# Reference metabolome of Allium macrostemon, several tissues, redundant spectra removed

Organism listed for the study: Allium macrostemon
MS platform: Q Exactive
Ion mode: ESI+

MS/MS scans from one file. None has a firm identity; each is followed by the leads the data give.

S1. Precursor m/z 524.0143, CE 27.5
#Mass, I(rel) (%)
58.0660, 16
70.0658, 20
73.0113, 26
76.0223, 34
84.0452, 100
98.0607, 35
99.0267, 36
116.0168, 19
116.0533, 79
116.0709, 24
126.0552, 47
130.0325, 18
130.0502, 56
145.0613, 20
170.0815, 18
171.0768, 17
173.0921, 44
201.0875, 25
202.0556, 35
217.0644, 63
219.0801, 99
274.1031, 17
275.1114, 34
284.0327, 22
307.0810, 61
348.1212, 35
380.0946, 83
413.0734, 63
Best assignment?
Fragments with one fitting formula: 173.0921 C7H13N2O3+, 171.0768 C7H11N2O3+, 170.0815 C8H12NO3+, 145.0613 C5H9N2O3+, 130.0502 C5H8NO3+, 126.0552 C6H8NO2+, 116.0709 C5H10NO2+, 98.0607 C5H8NO+.

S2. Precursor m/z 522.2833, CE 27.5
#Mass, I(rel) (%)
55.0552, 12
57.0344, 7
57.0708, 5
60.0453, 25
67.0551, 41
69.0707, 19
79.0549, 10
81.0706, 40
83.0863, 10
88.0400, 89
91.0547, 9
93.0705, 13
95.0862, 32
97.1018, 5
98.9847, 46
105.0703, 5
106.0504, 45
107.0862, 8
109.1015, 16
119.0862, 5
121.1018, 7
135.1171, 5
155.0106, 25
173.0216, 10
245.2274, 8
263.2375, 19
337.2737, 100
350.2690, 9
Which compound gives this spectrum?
A weak lead: LPS 18:2, C24H44NO9P, [M+H]+.
Annotated peaks: 55.0552 C4H7+ | 57.0344 C3H5O+ | 57.0708 C4H9+ | 60.0453 C2H6NO+ | 67.0551 C5H7+ | 69.0707 C5H9+ | 79.0549 C6H7+ | 81.0706 C6H9+ | 83.0863 C6H11+ | 88.0400 C3H6NO2+ | 91.0547 C7H7+ | 93.0705 C7H9+ | 95.0862 C7H11+ | 97.1018 C7H13+ | 98.9847 H4O4P+ | 105.0703 C8H9+ | 106.0504 C3H8NO3+ | 107.0862 C8H11+ | 109.1015 C8H13+ | 119.0862 C9H11+ | 121.1018 C9H13+ | 135.1171 C10H15+ | 155.0106 C3H8O5P+ | 173.0216 C3H10O6P+ | 245.2274 C18H29+ | 263.2375 C18H31O+ | 337.2737 C21H37O3+ | 350.2690 C21H36NO3+

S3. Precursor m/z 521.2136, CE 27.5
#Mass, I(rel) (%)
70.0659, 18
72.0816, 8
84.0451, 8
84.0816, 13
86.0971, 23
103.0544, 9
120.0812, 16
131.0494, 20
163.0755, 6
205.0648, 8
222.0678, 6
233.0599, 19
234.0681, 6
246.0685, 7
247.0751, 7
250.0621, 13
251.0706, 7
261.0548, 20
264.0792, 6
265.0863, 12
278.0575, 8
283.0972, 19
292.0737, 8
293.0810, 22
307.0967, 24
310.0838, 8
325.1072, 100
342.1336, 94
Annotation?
Fragments with one fitting formula: 120.0812 C8H10N+, 103.0544 C8H7+. Often a marker: 120.0812 (phenylalanine immonium); isomers are possible.

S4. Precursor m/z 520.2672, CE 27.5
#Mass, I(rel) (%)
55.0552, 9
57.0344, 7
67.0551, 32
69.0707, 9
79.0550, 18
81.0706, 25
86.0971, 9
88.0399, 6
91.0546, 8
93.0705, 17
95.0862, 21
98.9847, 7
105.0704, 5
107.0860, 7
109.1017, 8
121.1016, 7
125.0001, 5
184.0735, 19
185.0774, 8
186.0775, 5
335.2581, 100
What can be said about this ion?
A weak lead: LPS 18:3, C24H42NO9P, [M+H]+.
Annotated peaks: 55.0552 C4H7+ | 57.0344 C3H5O+ | 67.0551 C5H7+ | 69.0707 C5H9+ | 79.0550 C6H7+ | 81.0706 C6H9+ | 86.0971 C5H12N+ | 88.0399 C3H6NO2+ | 91.0546 C7H7+ | 93.0705 C7H9+ | 95.0862 C7H11+ | 98.9847 H4O4P+ | 105.0704 C8H9+ | 107.0860 C8H11+ | 109.1017 C8H13+ | 121.1016 C9H13+ | 125.0001 C2H6O4P+ | 184.0735 C5H15NO4P+ | 335.2581 C21H35O3+

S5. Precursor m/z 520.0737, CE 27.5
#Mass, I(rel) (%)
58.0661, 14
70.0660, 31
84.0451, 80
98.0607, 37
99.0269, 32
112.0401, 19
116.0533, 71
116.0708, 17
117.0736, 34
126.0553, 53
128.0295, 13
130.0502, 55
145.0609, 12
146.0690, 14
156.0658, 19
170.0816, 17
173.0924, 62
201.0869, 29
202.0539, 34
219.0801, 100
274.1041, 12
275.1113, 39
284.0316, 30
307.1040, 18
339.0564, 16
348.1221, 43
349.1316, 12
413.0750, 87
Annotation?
Fragments with one fitting formula: 173.0924 C7H13N2O3+, 170.0816 C8H12NO3+, 156.0658 C7H10NO3+, 145.0609 C5H9N2O3+, 130.0502 C5H8NO3+, 126.0553 C6H8NO2+, 116.0708 C5H10NO2+, 98.0607 C5H8NO+.

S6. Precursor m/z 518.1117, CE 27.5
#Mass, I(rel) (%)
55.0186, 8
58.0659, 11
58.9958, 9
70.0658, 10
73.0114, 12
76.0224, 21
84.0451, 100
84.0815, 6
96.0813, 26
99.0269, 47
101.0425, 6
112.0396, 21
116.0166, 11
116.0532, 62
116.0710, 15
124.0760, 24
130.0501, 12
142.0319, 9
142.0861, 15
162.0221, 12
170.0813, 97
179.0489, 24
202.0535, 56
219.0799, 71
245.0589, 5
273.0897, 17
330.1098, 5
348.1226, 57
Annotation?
Fragments with one fitting formula: 170.0813 C8H12NO3+, 142.0861 C7H12NO2+, 130.0501 C5H8NO3+, 124.0760 C7H10NO+, 116.0710 C5H10NO2+, 112.0396 C5H6NO2+, 96.0813 C6H10N+.

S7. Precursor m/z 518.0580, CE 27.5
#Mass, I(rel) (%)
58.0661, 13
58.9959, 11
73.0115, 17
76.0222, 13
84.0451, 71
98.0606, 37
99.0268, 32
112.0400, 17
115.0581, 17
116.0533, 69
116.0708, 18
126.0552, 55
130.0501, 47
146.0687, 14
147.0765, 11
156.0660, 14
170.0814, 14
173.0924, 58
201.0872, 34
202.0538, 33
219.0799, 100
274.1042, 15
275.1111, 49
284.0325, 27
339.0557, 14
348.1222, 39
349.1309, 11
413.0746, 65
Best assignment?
Fragments with one fitting formula: 173.0924 C7H13N2O3+, 170.0814 C8H12NO3+, 156.0660 C7H10NO3+, 147.0765 C5H11N2O3+, 130.0501 C5H8NO3+, 126.0552 C6H8NO2+, 116.0708 C5H10NO2+, 98.0606 C5H8NO+.

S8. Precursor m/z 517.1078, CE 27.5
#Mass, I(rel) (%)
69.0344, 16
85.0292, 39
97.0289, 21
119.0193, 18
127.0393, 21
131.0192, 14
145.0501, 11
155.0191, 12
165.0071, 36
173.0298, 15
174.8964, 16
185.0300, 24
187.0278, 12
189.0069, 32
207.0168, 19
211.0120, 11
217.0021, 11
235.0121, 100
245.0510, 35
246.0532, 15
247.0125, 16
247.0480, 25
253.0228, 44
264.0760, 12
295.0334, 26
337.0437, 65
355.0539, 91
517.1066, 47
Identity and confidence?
Losses from the precursor: C6H12O6 to 337.0437. Fragments with one fitting formula: 145.0501 C6H9O4+, 127.0393 C6H7O3+, 97.0289 C5H5O2+.

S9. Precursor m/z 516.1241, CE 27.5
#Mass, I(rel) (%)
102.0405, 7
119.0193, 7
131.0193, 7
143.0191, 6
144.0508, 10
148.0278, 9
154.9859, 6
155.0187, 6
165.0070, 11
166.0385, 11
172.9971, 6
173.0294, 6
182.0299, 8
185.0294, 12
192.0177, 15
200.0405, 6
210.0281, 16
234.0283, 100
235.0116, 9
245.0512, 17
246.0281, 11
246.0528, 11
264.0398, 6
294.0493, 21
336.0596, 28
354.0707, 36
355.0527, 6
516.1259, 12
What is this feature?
Losses from the precursor: C6H10O5 to 354.0707, C12H20O10 to 192.0177.

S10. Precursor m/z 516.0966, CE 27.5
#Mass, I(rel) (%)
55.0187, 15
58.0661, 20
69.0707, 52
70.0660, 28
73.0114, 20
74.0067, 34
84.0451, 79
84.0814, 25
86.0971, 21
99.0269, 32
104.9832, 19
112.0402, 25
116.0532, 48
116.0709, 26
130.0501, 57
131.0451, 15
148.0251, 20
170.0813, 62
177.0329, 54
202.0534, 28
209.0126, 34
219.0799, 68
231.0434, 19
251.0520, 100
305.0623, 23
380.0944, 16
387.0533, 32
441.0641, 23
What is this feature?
Losses from the precursor: C2H5NO2 to 441.0641, C5H7NO3 to 387.0533. Fragments with one fitting formula: 170.0813 C8H12NO3+, 130.0501 C5H8NO3+, 116.0709 C5H10NO2+.

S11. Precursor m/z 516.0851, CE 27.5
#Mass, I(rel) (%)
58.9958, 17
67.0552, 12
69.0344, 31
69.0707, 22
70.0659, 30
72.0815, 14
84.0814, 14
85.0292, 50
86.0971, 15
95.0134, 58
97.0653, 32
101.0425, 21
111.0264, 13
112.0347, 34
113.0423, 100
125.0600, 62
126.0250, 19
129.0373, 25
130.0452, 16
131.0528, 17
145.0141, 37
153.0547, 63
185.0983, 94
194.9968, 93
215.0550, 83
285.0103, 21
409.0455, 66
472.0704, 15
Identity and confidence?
Fragments with one fitting formula: 153.0547 C8H9O3+, 125.0600 C7H9O2+, 97.0653 C6H9O+, 95.0134 C5H3O2+.

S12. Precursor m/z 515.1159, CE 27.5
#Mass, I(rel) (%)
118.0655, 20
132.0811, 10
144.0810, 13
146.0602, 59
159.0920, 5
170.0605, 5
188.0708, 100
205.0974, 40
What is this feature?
Fragments with one fitting formula: 159.0920 C10H11N2+, 144.0810 C10H10N+, 132.0811 C9H10N+, 118.0655 C8H8N+.

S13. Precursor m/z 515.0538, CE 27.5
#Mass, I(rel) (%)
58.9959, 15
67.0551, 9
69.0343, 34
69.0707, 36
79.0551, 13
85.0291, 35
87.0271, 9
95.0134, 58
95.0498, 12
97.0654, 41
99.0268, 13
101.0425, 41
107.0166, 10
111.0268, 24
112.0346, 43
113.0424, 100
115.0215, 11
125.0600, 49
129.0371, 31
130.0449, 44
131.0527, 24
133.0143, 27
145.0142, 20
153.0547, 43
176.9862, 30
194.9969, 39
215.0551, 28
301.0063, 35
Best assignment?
Fragments with one fitting formula: 153.0547 C8H9O3+, 125.0600 C7H9O2+, 97.0654 C6H9O+, 95.0134 C5H3O2+.

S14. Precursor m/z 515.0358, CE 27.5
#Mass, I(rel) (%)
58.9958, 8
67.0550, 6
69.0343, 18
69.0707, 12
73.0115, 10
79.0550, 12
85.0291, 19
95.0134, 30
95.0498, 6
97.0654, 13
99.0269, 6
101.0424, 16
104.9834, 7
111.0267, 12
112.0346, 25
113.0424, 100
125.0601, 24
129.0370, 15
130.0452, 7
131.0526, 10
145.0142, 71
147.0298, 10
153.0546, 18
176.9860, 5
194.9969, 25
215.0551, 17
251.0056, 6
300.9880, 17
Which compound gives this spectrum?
Fragments with one fitting formula: 153.0546 C8H9O3+, 125.0601 C7H9O2+, 97.0654 C6H9O+.

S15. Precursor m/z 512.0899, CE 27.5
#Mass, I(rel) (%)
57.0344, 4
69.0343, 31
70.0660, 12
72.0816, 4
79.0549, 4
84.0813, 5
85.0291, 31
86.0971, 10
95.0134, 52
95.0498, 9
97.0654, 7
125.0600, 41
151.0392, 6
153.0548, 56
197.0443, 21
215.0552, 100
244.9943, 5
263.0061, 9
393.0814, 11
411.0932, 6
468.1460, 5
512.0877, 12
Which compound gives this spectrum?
Fragments with one fitting formula: 153.0548 C8H9O3+, 125.0600 C7H9O2+, 97.0654 C6H9O+, 84.0813 C5H10N+.

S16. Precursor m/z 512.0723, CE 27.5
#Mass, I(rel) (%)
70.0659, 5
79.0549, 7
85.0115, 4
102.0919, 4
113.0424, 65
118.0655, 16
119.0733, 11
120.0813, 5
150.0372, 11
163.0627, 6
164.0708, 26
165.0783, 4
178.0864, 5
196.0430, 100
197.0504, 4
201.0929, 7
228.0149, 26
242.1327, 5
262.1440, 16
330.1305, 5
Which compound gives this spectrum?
Fragments with one fitting formula: 120.0813 C8H10N+, 118.0655 C8H8N+.

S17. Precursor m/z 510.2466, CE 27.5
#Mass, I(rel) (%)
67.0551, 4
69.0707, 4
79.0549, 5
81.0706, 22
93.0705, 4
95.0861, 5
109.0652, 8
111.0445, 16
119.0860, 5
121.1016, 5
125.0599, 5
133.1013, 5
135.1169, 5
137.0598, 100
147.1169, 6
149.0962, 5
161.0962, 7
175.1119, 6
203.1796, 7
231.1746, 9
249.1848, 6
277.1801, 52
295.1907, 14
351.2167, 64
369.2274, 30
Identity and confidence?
Ranked ion formulas (unconfirmed): C22H41NO10P+ (score 0.39, explains 94%); C27H37NNaO7+ (score 0.10, explains 91%). Losses from the precursor: C2H8NO4P to 369.2274. Fragments with one fitting formula: 147.1169 C11H15+, 137.0598 C8H9O2+, 125.0599 C7H9O2+, 111.0445 C6H7O2+, 109.0652 C7H9O+.

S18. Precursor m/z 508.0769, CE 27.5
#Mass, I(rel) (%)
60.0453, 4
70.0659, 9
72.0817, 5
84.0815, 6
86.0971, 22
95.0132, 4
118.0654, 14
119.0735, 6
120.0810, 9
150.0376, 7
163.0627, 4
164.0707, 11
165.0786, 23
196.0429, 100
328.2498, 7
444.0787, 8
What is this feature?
Fragments with one fitting formula: 120.0810 C8H10N+, 118.0654 C8H8N+.

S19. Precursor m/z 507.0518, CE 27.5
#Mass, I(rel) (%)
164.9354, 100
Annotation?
Likely inorganic or metal-containing ion.
